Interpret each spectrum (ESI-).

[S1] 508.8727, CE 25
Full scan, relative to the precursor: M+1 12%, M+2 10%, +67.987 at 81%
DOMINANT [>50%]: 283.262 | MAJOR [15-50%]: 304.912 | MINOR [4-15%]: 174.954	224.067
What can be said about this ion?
Likely inorganic or metal-containing ion. This scan alone may not settle the call. Eluted at 3.4 min.

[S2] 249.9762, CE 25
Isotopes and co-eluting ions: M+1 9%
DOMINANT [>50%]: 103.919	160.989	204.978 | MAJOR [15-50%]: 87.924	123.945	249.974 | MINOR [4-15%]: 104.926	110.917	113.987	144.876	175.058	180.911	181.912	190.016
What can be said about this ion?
Likely inorganic or metal-containing ion. Eluted at 3.4 min.

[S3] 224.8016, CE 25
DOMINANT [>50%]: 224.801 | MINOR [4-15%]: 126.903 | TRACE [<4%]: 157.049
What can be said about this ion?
Likely inorganic or metal-containing ion. This scan alone may not settle the call. Eluted at 3.4 min.

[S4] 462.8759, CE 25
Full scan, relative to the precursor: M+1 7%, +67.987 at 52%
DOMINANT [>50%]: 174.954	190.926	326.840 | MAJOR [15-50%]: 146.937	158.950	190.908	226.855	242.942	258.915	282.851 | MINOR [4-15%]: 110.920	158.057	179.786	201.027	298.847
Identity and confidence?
Likely inorganic or metal-containing ion. Eluted at 3.4 min.

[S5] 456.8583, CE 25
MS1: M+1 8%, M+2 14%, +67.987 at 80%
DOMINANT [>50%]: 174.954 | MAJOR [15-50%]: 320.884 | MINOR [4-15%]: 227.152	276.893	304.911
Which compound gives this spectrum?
Likely inorganic or metal-containing ion. Eluted at 3.4 min.

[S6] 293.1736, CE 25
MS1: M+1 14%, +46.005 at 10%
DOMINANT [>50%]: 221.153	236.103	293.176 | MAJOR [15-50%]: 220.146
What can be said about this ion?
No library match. Candidate ion formulas, none certain: C17H25O4- 0.79. Eluted at 3.4 min.

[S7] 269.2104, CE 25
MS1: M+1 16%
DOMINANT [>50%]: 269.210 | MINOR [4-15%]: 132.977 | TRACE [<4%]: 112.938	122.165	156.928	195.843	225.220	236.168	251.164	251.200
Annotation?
Ion formula probably C16H29O3-. May be an in-source fragment. Eluted at 3.4 min.

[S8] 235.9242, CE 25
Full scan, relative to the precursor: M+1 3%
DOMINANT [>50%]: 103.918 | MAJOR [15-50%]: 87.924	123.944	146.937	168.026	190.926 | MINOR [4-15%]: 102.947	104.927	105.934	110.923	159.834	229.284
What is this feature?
Likely inorganic or metal-containing ion. Eluted at 3.4 min.

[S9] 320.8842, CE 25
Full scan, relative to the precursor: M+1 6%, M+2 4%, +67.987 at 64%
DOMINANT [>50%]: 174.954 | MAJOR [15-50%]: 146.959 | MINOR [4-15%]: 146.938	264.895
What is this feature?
Likely inorganic or metal-containing ion. Eluted at 3.4 min.

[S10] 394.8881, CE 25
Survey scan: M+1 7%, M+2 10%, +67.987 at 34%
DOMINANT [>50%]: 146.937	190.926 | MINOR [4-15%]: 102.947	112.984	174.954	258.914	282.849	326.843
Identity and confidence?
Likely inorganic or metal-containing ion. Eluted at 3.4 min.

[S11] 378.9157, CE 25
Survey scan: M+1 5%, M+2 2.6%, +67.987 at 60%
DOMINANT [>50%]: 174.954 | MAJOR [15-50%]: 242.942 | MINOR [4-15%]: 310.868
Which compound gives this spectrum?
Likely inorganic or metal-containing ion. Eluted at 3.4 min.

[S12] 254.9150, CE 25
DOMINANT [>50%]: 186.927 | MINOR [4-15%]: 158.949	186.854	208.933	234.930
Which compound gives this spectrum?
Likely inorganic or metal-containing ion. The spectrum may be mixed. Eluted at 3.5 min.

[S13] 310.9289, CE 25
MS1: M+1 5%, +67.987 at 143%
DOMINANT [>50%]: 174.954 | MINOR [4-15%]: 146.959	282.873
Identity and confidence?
Likely inorganic or metal-containing ion. Eluted at 3.4 min.

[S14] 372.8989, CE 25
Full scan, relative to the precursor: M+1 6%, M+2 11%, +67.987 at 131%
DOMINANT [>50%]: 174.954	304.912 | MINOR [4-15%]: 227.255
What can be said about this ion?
Likely inorganic or metal-containing ion. Eluted at 3.4 min.

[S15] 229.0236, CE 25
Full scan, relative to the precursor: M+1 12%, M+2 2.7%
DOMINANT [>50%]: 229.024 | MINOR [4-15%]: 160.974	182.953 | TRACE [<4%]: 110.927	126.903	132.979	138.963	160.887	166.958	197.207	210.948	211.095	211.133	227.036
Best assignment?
Likely inorganic or metal-containing ion. Eluted at 3.4 min.

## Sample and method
Instrument: Thermo Q Exactive Plus Orbitrap
Run details: run type: pooled QC; method: negative mode, reversed phase C18; chromatography: Reversed phase; ACQUITY UPLC CSH C18 (100 x 2.1mm,1.7um); material: Liver
Project: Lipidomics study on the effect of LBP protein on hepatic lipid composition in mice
